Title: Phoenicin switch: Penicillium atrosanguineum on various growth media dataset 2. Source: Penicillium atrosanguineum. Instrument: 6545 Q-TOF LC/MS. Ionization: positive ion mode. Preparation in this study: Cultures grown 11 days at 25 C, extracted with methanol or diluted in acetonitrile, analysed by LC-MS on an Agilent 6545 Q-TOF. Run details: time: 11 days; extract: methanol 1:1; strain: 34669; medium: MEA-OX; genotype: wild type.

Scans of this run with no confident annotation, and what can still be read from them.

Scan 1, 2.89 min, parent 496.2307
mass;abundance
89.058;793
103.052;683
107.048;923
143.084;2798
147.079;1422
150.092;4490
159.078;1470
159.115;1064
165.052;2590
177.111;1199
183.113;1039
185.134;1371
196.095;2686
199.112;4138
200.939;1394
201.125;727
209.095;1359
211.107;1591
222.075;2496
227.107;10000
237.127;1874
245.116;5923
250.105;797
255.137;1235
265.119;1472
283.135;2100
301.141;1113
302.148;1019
C28H34NO7+; most likely C28H33NO7 as [M+H]+. No structure assigned. This scan alone may not settle the call. Estimated probability 0.79.
Peaks: 107.048 = C7H7O+ | 143.084 = C11H11+ | 147.079 = C10H11O+ | 150.092 = C9H12NO+ | 159.115 = C12H15+ | 165.052 = C9H9O3+ | 185.134 = C14H17+ | 196.095 = C10H14NO3+ | 199.112 = C14H15O+ | 201.125 = C14H17O+ | 209.095 = C15H13O+ | 222.075 = C11H12NO4+ | 227.107 = C15H15O2+ | 237.127 = C17H17O+ | 245.116 = C15H17O3+ | 250.105 = C13H16NO4+ | 255.137 = C17H19O2+ | 265.119 = C18H17O2+ | 301.141 = C18H21O4+

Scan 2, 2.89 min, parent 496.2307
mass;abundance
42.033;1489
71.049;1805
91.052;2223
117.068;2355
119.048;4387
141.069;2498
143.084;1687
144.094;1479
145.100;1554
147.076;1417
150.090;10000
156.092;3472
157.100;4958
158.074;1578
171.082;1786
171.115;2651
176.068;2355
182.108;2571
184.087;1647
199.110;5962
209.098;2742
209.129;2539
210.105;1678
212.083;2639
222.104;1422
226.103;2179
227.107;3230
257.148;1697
C28H34NO7+; most likely C28H33NO7 as [M+H]+. No structure assigned. This scan alone may not settle the call. Estimated probability 0.80.
Peaks: 42.033 = C2H4N+ | 71.049 = C4H7O+ | 91.052 = C7H7+ | 117.068 = C9H9+ | 119.048 = C8H7O+ | 141.069 = C11H9+ | 143.084 = C11H11+ | 145.100 = C11H13+ | 150.090 = C9H12NO+ | 157.100 = C12H13+ | 171.115 = C13H15+ | 176.068 = C10H10NO2+ | 199.110 = C14H15O+ | 209.098 = C15H13O+ | 227.107 = C15H15O2+

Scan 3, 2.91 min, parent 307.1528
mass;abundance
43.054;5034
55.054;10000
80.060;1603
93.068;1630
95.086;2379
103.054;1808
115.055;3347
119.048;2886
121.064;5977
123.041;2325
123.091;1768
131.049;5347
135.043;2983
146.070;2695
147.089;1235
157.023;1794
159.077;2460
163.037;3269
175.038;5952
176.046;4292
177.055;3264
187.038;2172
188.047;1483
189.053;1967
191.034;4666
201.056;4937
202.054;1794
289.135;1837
C17H23O5+; most likely C17H22O5 as [M+H]+. No structure assigned. Estimated probability 0.73.
Peaks: 43.054 = C3H7+ | 55.054 = C4H7+ | 93.068 = C7H9+ | 95.086 = C7H11+ | 103.054 = C8H7+ | 115.055 = C9H7+ | 119.048 = C8H7O+ | 121.064 = C8H9O+ | 131.049 = C9H7O+ | 135.043 = C8H7O2+ | 163.037 = C9H7O3+ | 175.038 = C10H7O3+ | 177.055 = C10H9O3+ | 189.053 = C11H9O3+ | 191.034 = C10H7O4+

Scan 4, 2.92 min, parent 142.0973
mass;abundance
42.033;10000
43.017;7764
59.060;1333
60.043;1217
C6H12N3O+; most likely C6H11N3O as [M+H]+. No structure assigned. Estimated probability 0.87.
Peaks: 42.033 = C2H4N+ | 43.017 = C2H3O+ loss of C4H9N3 | 59.060 = C2H7N2+ loss of C4H5NO | 60.043 = C2H6NO+ loss of C4H6N2

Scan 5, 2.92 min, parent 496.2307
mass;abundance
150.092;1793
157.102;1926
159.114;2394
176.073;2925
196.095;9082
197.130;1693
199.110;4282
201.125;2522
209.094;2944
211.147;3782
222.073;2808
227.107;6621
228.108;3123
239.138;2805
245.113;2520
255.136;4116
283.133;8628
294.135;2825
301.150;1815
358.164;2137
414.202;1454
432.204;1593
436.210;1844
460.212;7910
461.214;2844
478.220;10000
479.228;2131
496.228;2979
C28H34NO7+; most likely C28H33NO7 as [M+H]+. No structure assigned. This scan alone may not settle the call. Estimated probability 0.76.
Peaks: 150.092 = C9H12NO+ | 157.102 = C12H13+ | 196.095 = C10H14NO3+ | 197.130 = C15H17+ | 199.110 = C14H15O+ | 201.125 = C14H17O+ | 209.094 = C15H13O+ | 211.147 = C16H19+ | 227.107 = C15H15O2+ | 255.136 = C17H19O2+ | 283.133 = C18H19O3+ | 294.135 = C15H20NO5+ | 358.164 = C20H24NO5+ | 432.204 = C23H30NO7+ loss of C5H4 | 436.210 = C26H30NO5+ loss of C2H4O2 | 460.212 = C28H30NO5+ loss of 2 H2O | 478.220 = C28H32NO6+ loss of H2O | 496.228 = C28H34NO7+ (precursor)

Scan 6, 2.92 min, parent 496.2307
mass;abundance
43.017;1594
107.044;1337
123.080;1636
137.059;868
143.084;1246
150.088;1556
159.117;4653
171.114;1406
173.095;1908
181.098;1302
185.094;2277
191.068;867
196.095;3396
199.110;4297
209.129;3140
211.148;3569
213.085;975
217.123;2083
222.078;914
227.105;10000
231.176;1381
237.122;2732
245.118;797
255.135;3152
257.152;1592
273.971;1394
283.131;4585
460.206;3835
C28H34NO7+; most likely C28H33NO7 as [M+H]+. No structure assigned. This scan alone may not settle the call. Estimated probability 0.77.
Peaks: 43.017 = C2H3O+ | 123.080 = C8H11O+ | 137.059 = C8H9O2+ | 143.084 = C11H11+ | 159.117 = C12H15+ | 173.095 = C12H13O+ | 185.094 = C13H13O+ | 191.068 = C11H11O3+ | 196.095 = C10H14NO3+ | 199.110 = C14H15O+ | 211.148 = C16H19+ | 217.123 = C14H17O2+ | 222.078 = C11H12NO4+ | 227.105 = C15H15O2+ | 231.176 = C16H23O+ | 245.118 = C15H17O3+ | 255.135 = C17H19O2+ | 257.152 = C17H21O2+ | 283.131 = C18H19O3+ | 460.206 = C28H30NO5+ loss of 2 H2O

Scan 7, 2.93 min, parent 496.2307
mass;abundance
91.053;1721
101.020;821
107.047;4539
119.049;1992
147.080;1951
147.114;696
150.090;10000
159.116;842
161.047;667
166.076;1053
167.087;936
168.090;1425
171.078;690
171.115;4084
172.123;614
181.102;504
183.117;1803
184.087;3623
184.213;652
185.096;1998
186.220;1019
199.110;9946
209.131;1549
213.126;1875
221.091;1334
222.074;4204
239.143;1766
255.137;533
Ion formula probably C28H34NO7+. This scan alone may not settle the call. Estimated probability 0.80.
Peaks: 91.053 = C7H7+ | 107.047 = C7H7O+ | 119.049 = C8H7O+ | 147.080 = C10H11O+ | 150.090 = C9H12NO+ | 159.116 = C12H15+ | 167.087 = C13H11+ | 171.115 = C13H15+ | 181.102 = C14H13+ | 183.117 = C14H15+ | 185.096 = C13H13O+ | 199.110 = C14H15O+ | 209.131 = C16H17+ | 213.126 = C15H17O+ | 222.074 = C11H12NO4+ | 239.143 = C17H19O+ | 255.137 = C17H19O2+

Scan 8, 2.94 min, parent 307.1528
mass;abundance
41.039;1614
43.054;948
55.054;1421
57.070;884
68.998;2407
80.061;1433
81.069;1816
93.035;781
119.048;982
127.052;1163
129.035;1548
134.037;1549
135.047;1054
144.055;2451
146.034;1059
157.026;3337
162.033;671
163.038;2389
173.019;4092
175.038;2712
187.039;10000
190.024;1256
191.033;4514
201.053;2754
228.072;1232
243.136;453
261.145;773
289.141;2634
Ion formula probably C17H23O5+. Estimated probability 0.84.
Peaks: 41.039 = C3H5+ | 43.054 = C3H7+ | 55.054 = C4H7+ | 57.070 = C4H9+ | 68.998 = C3HO2+ | 81.069 = C6H9+ | 93.035 = C6H5O+ | 119.048 = C8H7O+ | 127.052 = C10H7+ | 163.038 = C9H7O3+ | 175.038 = C10H7O3+ | 191.033 = C10H7O4+ | 243.136 = C16H19O2+ loss of CH2O2 + H2O | 261.145 = C16H21O3+ loss of CH2O2 | 289.141 = C17H21O4+ loss of H2O

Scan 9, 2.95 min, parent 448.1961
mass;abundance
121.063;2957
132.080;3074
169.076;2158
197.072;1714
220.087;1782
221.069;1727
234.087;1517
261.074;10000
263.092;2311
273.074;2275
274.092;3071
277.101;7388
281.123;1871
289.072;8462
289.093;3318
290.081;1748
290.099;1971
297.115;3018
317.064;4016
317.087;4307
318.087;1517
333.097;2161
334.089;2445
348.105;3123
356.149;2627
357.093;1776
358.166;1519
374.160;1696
Ion formula probably C23H30NO8+. Estimated probability 0.58.
Peaks: 121.063 = C8H9O+ | 132.080 = C9H10N+ | 261.074 = C14H13O5+ | 263.092 = C14H15O5+ | 273.074 = C15H13O5+ | 274.092 = C11H16NO7+ | 281.123 = C11H21O8+ | 289.072 = C15H13O6+ | 290.099 = C15H16NO5+ | 317.064 = C16H13O7+ | 333.097 = C17H17O7+ | 334.089 = C16H16NO7+ | 348.105 = C17H18NO7+ | 356.149 = C20H22NO5+ loss of C3H8O3 | 358.166 = C20H24NO5+ loss of C3H6O3 | 374.160 = C20H24NO6+ loss of C3H6O2

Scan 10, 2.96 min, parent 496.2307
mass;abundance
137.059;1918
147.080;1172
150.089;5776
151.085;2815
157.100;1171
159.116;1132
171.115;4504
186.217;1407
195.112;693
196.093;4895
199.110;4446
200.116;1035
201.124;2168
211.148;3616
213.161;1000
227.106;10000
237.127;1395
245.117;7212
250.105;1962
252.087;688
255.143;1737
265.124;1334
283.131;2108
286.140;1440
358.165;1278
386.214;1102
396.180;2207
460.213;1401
Ion formula probably C28H34NO7+. This scan alone may not settle the call. Estimated probability 0.83.
Peaks: 137.059 = C8H9O2+ | 147.080 = C10H11O+ | 157.100 = C12H13+ | 159.116 = C12H15+ | 171.115 = C13H15+ | 199.110 = C14H15O+ | 201.124 = C14H17O+ | 211.148 = C16H19+ | 213.161 = C16H21+ | 227.106 = C15H15O2+ | 237.127 = C17H17O+ | 245.117 = C15H17O3+ | 250.105 = C13H16NO4+ | 252.087 = C12H14NO5+ | 255.143 = C10H23O7+ | 265.124 = C18H17O2+ | 283.131 = C18H19O3+ | 358.165 = C20H24NO5+ | 396.180 = C23H26NO5+ | 460.213 = C28H30NO5+ loss of 2 H2O

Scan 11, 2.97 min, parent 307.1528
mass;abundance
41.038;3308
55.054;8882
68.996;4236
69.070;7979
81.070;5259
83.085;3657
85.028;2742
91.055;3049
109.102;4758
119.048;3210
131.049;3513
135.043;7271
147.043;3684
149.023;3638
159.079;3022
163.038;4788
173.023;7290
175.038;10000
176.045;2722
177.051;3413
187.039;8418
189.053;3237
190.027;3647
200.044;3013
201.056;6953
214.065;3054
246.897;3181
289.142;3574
C17H23O5+; most likely C17H22O5 as [M+H]+. No structure assigned. Estimated probability 0.86.
Structure candidates for C17H22O5 [M+H]+, most likely first: CCCCCCCC1CC2=CC(=O)C(C(=O)O)=C(O)C2=CO1 (0.14) | not listed (0.86)
Peaks: 41.038 = C3H5+ | 55.054 = C4H7+ | 68.996 = C3HO2+ | 69.070 = C5H9+ | 81.070 = C6H9+ | 83.085 = C6H11+ | 85.028 = C4H5O2+ | 91.055 = C7H7+ | 109.102 = C8H13+ | 119.048 = C8H7O+ | 131.049 = C9H7O+ | 135.043 = C8H7O2+ | 147.043 = C9H7O2+ | 149.023 = C8H5O3+ | 159.079 = C11H11O+ | 163.038 = C9H7O3+ | 175.038 = C10H7O3+ | 189.053 = C11H9O3+ | 289.142 = C17H21O4+ loss of H2O

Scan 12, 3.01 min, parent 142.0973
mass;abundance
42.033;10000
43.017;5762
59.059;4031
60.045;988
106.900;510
C6H12N3O+; most likely C6H11N3O as [M+H]+. No structure assigned. Estimated probability 0.87.
Peaks: 42.033 = C2H4N+ | 43.017 = C2H3O+ loss of C4H9N3 | 59.059 = C2H7N2+ loss of C4H5NO | 60.045 = C2H6NO+ loss of C4H6N2

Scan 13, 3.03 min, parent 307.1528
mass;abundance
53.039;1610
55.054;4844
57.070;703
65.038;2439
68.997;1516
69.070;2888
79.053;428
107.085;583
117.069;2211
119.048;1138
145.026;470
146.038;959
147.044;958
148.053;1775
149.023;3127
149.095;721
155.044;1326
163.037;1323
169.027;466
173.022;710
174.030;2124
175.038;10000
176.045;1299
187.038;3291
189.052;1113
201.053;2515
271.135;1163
Ion formula probably C17H23O5+. Estimated probability 0.83.
Peaks: 53.039 = C4H5+ | 55.054 = C4H7+ | 57.070 = C4H9+ | 65.038 = C5H5+ | 68.997 = C3HO2+ | 69.070 = C5H9+ | 79.053 = C6H7+ | 107.085 = C8H11+ | 117.069 = C9H9+ | 119.048 = C8H7O+ | 145.026 = C9H5O2+ | 147.044 = C9H7O2+ | 149.023 = C8H5O3+ | 149.095 = C10H13O+ | 163.037 = C9H7O3+ | 175.038 = C10H7O3+ | 189.052 = C11H9O3+ | 271.135 = C17H19O3+ loss of 2 H2O

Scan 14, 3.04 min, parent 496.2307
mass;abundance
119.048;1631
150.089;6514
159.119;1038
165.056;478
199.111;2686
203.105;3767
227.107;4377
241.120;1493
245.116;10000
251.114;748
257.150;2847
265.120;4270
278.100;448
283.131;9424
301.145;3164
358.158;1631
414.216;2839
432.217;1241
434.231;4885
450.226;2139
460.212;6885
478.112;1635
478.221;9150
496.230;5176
C28H34NO7+; most likely C28H33NO7 as [M+H]+. No structure assigned. This scan alone may not settle the call. Estimated probability 0.81.
Peaks: 119.048 = C8H7O+ | 165.056 = C9H9O3+ | 199.111 = C14H15O+ | 203.105 = C13H15O2+ | 227.107 = C15H15O2+ | 241.120 = C16H17O2+ | 245.116 = C15H17O3+ | 257.150 = C17H21O2+ | 265.120 = C18H17O2+ | 278.100 = C14H16NO5+ | 283.131 = C18H19O3+ | 432.217 = C27H30NO4+ loss of CH2O2 + H2O | 434.231 = C27H32NO4+ loss of CH2O3 | 450.226 = C27H32NO5+ loss of CH2O2 | 460.212 = C28H30NO5+ loss of 2 H2O | 478.221 = C28H32NO6+ loss of H2O | 496.230 = C28H34NO7+ (precursor)

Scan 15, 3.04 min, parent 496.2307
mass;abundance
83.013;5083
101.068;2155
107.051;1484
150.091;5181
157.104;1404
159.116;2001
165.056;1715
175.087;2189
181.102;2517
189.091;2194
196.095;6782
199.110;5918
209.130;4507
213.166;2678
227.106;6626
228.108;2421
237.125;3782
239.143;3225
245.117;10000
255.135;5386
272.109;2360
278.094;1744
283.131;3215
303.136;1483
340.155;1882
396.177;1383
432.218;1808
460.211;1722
C28H34NO7+; most likely C28H33NO7 as [M+H]+. No structure assigned. This scan alone may not settle the call. Estimated probability 0.81.
Peaks: 83.013 = C4H3O2+ | 107.051 = C7H7O+ | 150.091 = C9H12NO+ | 159.116 = C12H15+ | 165.056 = C9H9O3+ | 181.102 = C14H13+ | 189.091 = C12H13O2+ | 196.095 = C10H14NO3+ | 199.110 = C14H15O+ | 209.130 = C16H17+ | 227.106 = C15H15O2+ | 237.125 = C17H17O+ | 239.143 = C17H19O+ | 245.117 = C15H17O3+ | 255.135 = C17H19O2+ | 283.131 = C18H19O3+ | 303.136 = C21H19O2+ | 340.155 = C20H22NO4+ | 396.177 = C23H26NO5+ | 432.218 = C27H30NO4+ loss of CH2O2 + H2O | 460.211 = C28H30NO5+ loss of 2 H2O

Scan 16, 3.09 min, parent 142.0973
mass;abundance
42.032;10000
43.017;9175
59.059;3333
C6H12N3O+; most likely C6H11N3O as [M+H]+. No structure assigned. Estimated probability 0.87.
Peaks: 42.032 = C2H4N+ | 43.017 = C2H3O+ loss of C4H9N3 | 59.059 = C2H7N2+ loss of C4H5NO

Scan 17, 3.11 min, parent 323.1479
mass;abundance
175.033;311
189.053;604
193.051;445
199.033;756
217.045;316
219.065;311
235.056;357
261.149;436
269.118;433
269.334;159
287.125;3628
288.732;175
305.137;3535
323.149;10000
Ion formula probably C17H23O6+. Estimated probability 0.74.
Peaks: 189.053 = C11H9O3+ | 193.051 = C10H9O4+ | 219.065 = C12H11O4+ | 261.149 = C16H21O3+ loss of CH2O3 | 269.118 = C17H17O3+ loss of 3 H2O | 287.125 = C17H19O4+ loss of 2 H2O | 305.137 = C17H21O5+ loss of H2O | 323.149 = C17H23O6+ (precursor)

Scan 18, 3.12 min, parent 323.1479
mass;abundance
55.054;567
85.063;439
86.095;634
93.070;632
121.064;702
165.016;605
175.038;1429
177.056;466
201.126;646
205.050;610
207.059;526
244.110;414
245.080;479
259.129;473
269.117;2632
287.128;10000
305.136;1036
C17H23O6+; most likely C17H22O6 as [M+H]+. No structure assigned. Estimated probability 0.88.
Peaks: 55.054 = C4H7+ | 85.063 = C5H9O+ | 93.070 = C7H9+ | 121.064 = C8H9O+ | 165.016 = C8H5O4+ | 175.038 = C10H7O3+ | 177.056 = C10H9O3+ | 201.126 = C14H17O+ | 205.050 = C11H9O4+ | 245.080 = C14H13O4+ loss of C3H10O2 | 269.117 = C17H17O3+ loss of 3 H2O | 287.128 = C17H19O4+ loss of 2 H2O | 305.136 = C17H21O5+ loss of H2O

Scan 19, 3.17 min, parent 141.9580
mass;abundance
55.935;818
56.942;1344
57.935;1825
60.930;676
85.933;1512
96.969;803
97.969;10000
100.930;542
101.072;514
Likely inorganic or metal-containing ion. Estimated probability 0.80.
